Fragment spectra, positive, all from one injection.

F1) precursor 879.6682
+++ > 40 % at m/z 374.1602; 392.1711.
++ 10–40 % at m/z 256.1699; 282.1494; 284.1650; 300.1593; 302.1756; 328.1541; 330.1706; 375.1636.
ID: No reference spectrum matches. No formula scored well. RT = 7.1 min

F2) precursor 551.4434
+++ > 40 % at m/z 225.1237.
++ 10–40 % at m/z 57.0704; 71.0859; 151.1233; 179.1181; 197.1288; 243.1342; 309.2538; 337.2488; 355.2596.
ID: Tentative composition C32H59N2O5+. RT = 7.2 min.
Peaks: m/z 57.0704 C4H9+ | m/z 71.0859 C5H11+ | m/z 151.1233 C9H15N2+ | m/z 179.1181 C10H15N2O+ | m/z 197.1288 C10H17N2O2+ | m/z 225.1237 C11H17N2O3+ | m/z 243.1342 C11H19N2O4+ | m/z 309.2538 C18H33N2O2+ | m/z 337.2488 C19H33N2O3+ | m/z 355.2596 C19H35N2O4+

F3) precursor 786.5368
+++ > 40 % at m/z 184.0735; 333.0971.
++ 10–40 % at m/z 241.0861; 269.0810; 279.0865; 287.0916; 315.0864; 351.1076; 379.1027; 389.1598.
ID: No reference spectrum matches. No formula scored well. RT = 7.3 min

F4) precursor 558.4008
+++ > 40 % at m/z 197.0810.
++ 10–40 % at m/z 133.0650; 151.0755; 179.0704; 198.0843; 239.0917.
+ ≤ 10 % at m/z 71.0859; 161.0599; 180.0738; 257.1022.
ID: C30H56NO8+; most likely C30H52O8 as [M+NH4]+. No structure assigned. RT = 7.0 min.
Peaks: m/z 133.0650 C9H9O+ | m/z 151.0755 C9H11O2+ | m/z 179.0704 C10H11O3+ | m/z 197.0810 C10H13O4+ | m/z 239.0917 C12H15O5+ | m/z 257.1022 C12H17O6+

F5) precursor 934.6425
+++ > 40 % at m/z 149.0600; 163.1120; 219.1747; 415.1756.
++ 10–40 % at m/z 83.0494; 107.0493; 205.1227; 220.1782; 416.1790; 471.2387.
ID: Tentatively CC(C)(C)c1cc(CCC(=O)OCC(CO)(COC(=O)CCc2cc(C(C)(C)C)c(O)c(C(C)(C)C)c2)COC(=O)CCc2cc(C(C)(C)C)c(O)c(C(C)(C)C)c2)cc(C(C)(C)C)c1O (C56H84O10, [M+NH4]+). Class: Benzene and substituted derivatives. RT = 7.2 min.
Structure candidates for C56H84O10 [M+NH4]+, most likely first: CC(C)(C)c1cc(CCC(=O)OCC(CO)(COC(=O)CCc2cc(C(C)(C)C)c(O)c(C(C)(C)C)c2)COC(=O)CCc2cc(C(C)(C)C)c(O)c(C(C)(C)C)c2)cc(C(C)(C)C)c1O: 68% | something else: 32%
Peaks: m/z 83.0494 C5H7O+ | m/z 107.0493 C7H7O+ | m/z 149.0600 C9H9O2+ | m/z 163.1120 C11H15O+ | m/z 205.1227 C13H17O2+ | m/z 219.1747 C15H23O+ | m/z 415.1756 C23H27O7+ | m/z 471.2387 C27H35O7+

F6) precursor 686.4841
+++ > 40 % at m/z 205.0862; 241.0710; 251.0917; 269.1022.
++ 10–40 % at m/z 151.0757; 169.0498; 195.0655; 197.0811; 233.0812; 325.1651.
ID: Tentative composition C37H68NO10+. RT = 7.2 min.
Peaks: m/z 151.0757 C9H11O2+ | m/z 169.0498 C8H9O4+ | m/z 195.0655 C10H11O4+ | m/z 197.0811 C10H13O4+ | m/z 205.0862 C12H13O3+ | m/z 233.0812 C13H13O4+ | m/z 241.0710 C11H13O6+ | m/z 251.0917 C13H15O5+ | m/z 269.1022 C13H17O6+ | m/z 325.1651 C17H25O6+

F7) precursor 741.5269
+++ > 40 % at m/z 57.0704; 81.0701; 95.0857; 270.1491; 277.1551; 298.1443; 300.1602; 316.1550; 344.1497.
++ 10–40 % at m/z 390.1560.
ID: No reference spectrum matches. Ranked ion formulas (unconfirmed): C40H73N2O10+ (score 0.26, explains 92%). Small ions: 95.0857 C7H11+, 81.0701 C6H9+, 57.0704 C4H9+. RT = 7.0 min

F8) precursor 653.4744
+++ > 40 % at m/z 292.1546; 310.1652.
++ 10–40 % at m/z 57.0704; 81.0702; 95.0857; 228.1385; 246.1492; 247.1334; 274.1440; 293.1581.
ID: Tentative composition C36H65N2O8+. RT = 7.0 min.
Peaks: m/z 57.0704 C4H9+ | m/z 81.0702 C6H9+ | m/z 95.0857 C7H11+ | m/z 228.1385 C15H18NO+ | m/z 246.1492 C15H20NO2+ | m/z 247.1334 C15H19O3+ | m/z 274.1440 C16H20NO3+ | m/z 292.1546 C16H22NO4+ | m/z 310.1652 C16H24NO5+

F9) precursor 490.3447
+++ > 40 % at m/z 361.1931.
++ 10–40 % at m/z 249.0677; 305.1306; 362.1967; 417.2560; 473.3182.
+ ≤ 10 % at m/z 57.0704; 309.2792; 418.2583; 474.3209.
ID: Tentative composition C29H49NO3P+. Class: Benzene and substituted derivatives. This scan alone may not settle the call. RT = 7.1 min.
Structure candidates for C29H45O3P [M+NH4]+, most likely first: bis(2,4-ditert-butylphenyl) methyl phosphite, COP(Oc1ccc(C(C)(C)C)cc1C(C)(C)C)Oc1ccc(C(C)(C)C)cc1C(C)(C)C: 29% | CC(C)(C)c1ccc(OP(C)(=O)Oc2ccc(C(C)(C)C)cc2C(C)(C)C)c(C(C)(C)C)c1: 8% | something else: 63%
Peaks: m/z 57.0704 C4H9+ | m/z 249.0677 C13H14O3P+ | m/z 305.1306 C17H22O3P+ | m/z 361.1931 C21H30O3P+ | m/z 417.2560 C25H38O3P+ | m/z 473.3182 C29H46O3P+

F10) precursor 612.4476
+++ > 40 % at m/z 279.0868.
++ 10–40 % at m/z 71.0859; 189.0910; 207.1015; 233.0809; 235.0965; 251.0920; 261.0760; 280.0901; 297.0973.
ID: Tentative composition C34H62NO8+. RT = 7.2 min.
Peaks: m/z 71.0859 C5H11+ | m/z 189.0910 C12H13O2+ | m/z 207.1015 C12H15O3+ | m/z 233.0809 C13H13O4+ | m/z 235.0965 C13H15O4+ | m/z 251.0920 C13H15O5+ | m/z 261.0760 C14H13O5+ | m/z 279.0868 C14H15O6+ | m/z 297.0973 C14H17O7+

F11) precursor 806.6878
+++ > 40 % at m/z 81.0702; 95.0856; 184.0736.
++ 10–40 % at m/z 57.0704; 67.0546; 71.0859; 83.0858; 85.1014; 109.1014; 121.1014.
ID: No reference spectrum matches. No formula scored well. Small ions: 121.1014 C9H13+, 109.1014 C8H13+, 95.0856 C7H11+, 85.1014 C6H13+, 83.0858 C6H11+, 81.0702 C6H9+, 71.0859 C5H11+, 67.0546 C5H7+, 57.0704 C4H9+. RT = 7.2 min

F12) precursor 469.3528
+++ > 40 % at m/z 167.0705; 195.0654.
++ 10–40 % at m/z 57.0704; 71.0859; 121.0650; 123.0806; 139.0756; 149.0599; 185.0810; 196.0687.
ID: C27H49O6+; most likely C27H48O6 as [M+H]+. No structure assigned. RT = 7.2 min.
Peaks: m/z 57.0704 C4H9+ | m/z 71.0859 C5H11+ | m/z 121.0650 C8H9O+ | m/z 123.0806 C8H11O+ | m/z 139.0756 C8H11O2+ | m/z 149.0599 C9H9O2+ | m/z 167.0705 C9H11O3+ | m/z 185.0810 C9H13O4+ | m/z 195.0654 C10H11O4+

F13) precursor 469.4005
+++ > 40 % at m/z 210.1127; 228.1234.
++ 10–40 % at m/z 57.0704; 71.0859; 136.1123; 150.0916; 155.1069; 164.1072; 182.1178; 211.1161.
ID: Tentative composition C27H53N2O4+. Another ion of the same compound would help confirm this. RT = 7.1 min.
Peaks: m/z 57.0704 C4H9+ | m/z 71.0859 C5H11+ | m/z 136.1123 C9H14N+ | m/z 150.0916 C9H12NO+ | m/z 155.1069 C9H15O2+ | m/z 164.1072 C10H14NO+ | m/z 182.1178 C10H16NO2+ | m/z 210.1127 C11H16NO3+ | m/z 228.1234 C11H18NO4+

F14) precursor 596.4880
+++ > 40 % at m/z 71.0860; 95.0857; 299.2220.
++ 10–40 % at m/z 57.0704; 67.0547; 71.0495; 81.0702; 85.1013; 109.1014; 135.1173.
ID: Tentative composition C35H66NO6+. RT = 7.0 min.
Peaks: m/z 57.0704 C4H9+ | m/z 67.0547 C5H7+ | m/z 71.0495 C4H7O+ | m/z 71.0860 C5H11+ | m/z 81.0702 C6H9+ | m/z 85.1013 C6H13+ | m/z 95.0857 C7H11+ | m/z 109.1014 C8H13+ | m/z 135.1173 C10H15+ | m/z 299.2220 C17H31O4+

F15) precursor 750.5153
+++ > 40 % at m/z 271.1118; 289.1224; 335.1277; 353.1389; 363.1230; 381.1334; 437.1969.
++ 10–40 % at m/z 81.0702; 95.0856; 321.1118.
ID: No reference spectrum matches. No formula scored well. Small ions: 95.0856 C7H11+, 81.0702 C6H9+. RT = 7.2 min

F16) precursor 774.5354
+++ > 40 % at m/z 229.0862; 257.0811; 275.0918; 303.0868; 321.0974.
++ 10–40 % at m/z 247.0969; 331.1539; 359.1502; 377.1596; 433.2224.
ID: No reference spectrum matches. No formula scored well. RT = 7.2 min

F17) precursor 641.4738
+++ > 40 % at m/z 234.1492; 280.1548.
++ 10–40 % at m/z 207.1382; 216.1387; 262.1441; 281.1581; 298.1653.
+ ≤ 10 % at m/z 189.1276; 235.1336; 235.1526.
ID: Tentative composition C35H65N2O8+. RT = 7.0 min.
Peaks: m/z 189.1276 C13H17O+ | m/z 207.1382 C13H19O2+ | m/z 216.1387 C14H18NO+ | m/z 234.1492 C14H20NO2+ | m/z 235.1336 C14H19O3+ | m/z 262.1441 C15H20NO3+ | m/z 280.1548 C15H22NO4+ | m/z 298.1653 C15H24NO5+

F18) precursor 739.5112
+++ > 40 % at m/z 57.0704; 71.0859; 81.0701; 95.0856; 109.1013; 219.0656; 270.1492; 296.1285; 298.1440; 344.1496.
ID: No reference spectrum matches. Ranked ion formulas (unconfirmed): C40H71N2O10+ (score 0.57, explains 100%). Assuming C40H71N2O10+: assigned ions: 344.1496 C19H22NO5+, 298.1440 C18H20NO3+, 296.1285 C18H18NO3+, 270.1492 C17H20NO2+, 219.0656 C12H11O4+, 109.1013 C8H13+, 95.0856 C7H11+, 81.0701 C6H9+, 71.0859 C5H11+, 57.0704 C4H9+. RT = 7.1 min

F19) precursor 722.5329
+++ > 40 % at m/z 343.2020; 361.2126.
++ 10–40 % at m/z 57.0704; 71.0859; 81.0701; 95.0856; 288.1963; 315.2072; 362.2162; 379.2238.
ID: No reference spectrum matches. Ranked ion formulas (unconfirmed): C40H72N3O8+ (score 0.47, explains 90%). Small ions: 95.0856 C7H11+, 81.0701 C6H9+, 71.0859 C5H11+, 57.0704 C4H9+. RT = 7.1 min

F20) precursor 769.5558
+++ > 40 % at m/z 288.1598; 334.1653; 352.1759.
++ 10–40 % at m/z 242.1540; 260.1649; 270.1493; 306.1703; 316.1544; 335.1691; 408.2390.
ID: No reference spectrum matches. No formula scored well. RT = 7.2 min

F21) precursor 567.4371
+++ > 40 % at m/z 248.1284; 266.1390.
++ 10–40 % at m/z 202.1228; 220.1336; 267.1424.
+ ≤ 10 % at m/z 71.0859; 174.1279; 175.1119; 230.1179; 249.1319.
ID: Tentative composition C32H59N2O6+. RT = 7.0 min.
Peaks: m/z 71.0859 C5H11+ | m/z 174.1279 C12H16N+ | m/z 175.1119 C12H15O+ | m/z 202.1228 C13H16NO+ | m/z 220.1336 C13H18NO2+ | m/z 230.1179 C14H16NO2+ | m/z 248.1284 C14H18NO3+ | m/z 266.1390 C14H20NO4+

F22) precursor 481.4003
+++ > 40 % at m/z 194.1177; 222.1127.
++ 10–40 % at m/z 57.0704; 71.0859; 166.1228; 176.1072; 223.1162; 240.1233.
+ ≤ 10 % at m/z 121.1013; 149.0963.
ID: C28H53N2O4+; most likely C28H49NO4 as [M+NH4]+. No structure assigned. RT = 7.1 min.
Peaks: m/z 57.0704 C4H9+ | m/z 71.0859 C5H11+ | m/z 121.1013 C9H13+ | m/z 149.0963 C10H13O+ | m/z 166.1228 C10H16NO+ | m/z 176.1072 C11H14NO+ | m/z 194.1177 C11H16NO2+ | m/z 222.1127 C12H16NO3+ | m/z 240.1233 C12H18NO4+

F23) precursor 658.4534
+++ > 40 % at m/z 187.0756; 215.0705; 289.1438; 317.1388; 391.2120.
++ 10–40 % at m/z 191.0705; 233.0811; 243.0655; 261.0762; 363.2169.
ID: Tentative composition C35H64NO10+. RT = 7.2 min.
Peaks: m/z 187.0756 C12H11O2+ | m/z 191.0705 C11H11O3+ | m/z 215.0705 C13H11O3+ | m/z 233.0811 C13H13O4+ | m/z 243.0655 C14H11O4+ | m/z 261.0762 C14H13O5+ | m/z 289.1438 C17H21O4+ | m/z 317.1388 C18H21O5+

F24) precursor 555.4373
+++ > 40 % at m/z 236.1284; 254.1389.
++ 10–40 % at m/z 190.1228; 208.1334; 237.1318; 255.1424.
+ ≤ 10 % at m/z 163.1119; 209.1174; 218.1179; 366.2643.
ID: Tentative composition C31H59N2O6+. RT = 7.1 min.
Peaks: m/z 163.1119 C11H15O+ | m/z 190.1228 C12H16NO+ | m/z 208.1334 C12H18NO2+ | m/z 209.1174 C12H17O3+ | m/z 218.1179 C13H16NO2+ | m/z 236.1284 C13H18NO3+ | m/z 254.1389 C13H20NO4+ | m/z 366.2643 C21H36NO4+

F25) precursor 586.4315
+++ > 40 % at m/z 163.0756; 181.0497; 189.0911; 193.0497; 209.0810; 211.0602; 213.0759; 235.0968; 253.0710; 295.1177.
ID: C32H60NO8+; most likely C32H56O8 as [M+NH4]+. No structure assigned. This scan alone may not settle the call. RT = 7.2 min.
Peaks: m/z 163.0756 C10H11O2+ | m/z 181.0497 C9H9O4+ | m/z 189.0911 C12H13O2+ | m/z 193.0497 C10H9O4+ | m/z 209.0810 C11H13O4+ | m/z 211.0602 C10H11O5+ | m/z 213.0759 C10H13O5+ | m/z 235.0968 C13H15O4+ | m/z 253.0710 C12H13O6+ | m/z 295.1177 C15H19O6+

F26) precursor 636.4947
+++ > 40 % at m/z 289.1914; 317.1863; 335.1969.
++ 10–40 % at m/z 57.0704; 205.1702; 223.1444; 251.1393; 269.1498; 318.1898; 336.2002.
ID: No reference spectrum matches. Ranked ion formulas (unconfirmed): C36H66N3O6+ (score 0.21, explains 91%). Small ions: 57.0704 C4H9+. RT = 7.1 min

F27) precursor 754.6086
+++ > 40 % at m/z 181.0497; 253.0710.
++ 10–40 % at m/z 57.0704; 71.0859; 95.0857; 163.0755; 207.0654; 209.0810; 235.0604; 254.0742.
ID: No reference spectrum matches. No formula scored well. Small ions: 95.0857 C7H11+, 71.0859 C5H11+, 57.0704 C4H9+. RT = 7.0 min

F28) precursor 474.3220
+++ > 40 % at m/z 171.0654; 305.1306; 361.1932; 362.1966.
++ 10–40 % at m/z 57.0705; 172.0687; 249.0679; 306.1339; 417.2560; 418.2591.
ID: Tentative composition C29H46O3P+. The selected precursor is its M+1 isotope peak. RT = 7.2 min

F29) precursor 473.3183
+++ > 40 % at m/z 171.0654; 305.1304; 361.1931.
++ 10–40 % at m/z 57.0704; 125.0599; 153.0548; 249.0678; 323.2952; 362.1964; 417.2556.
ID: Tentative composition C29H46O3P+. RT = 7.2 min

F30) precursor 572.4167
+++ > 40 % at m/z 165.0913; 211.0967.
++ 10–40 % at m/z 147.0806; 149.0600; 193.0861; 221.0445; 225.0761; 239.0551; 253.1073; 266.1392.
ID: C31H58NO8+; most likely C31H54O8 as [M+NH4]+. No structure assigned. This scan alone may not settle the call. RT = 7.1 min.
Peaks: m/z 147.0806 C10H11O+ | m/z 149.0600 C9H9O2+ | m/z 165.0913 C10H13O2+ | m/z 193.0861 C11H13O3+ | m/z 211.0967 C11H15O4+ | m/z 221.0445 C11H9O5+ | m/z 225.0761 C11H13O5+ | m/z 239.0551 C11H11O6+ | m/z 253.1073 C13H17O5+ | m/z 266.1392 C14H20NO4+

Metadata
Organism: Mus musculus
Acquired on: Q Exactive
Study design: Pregnant mouse dams were given ampicillin or PBS either before delivery (antepartum) or after birth (postpartum). Fecal and serum samples from dams and infants were profiled by untargeted LC-MS/MS over time to see how maternal antibiotics change the metabolome.
Method: C18 positive mode DDA Q Exactive
Dataset: Maternal Infant Mouse Antibiotics
Keywords: antibiotics, milk
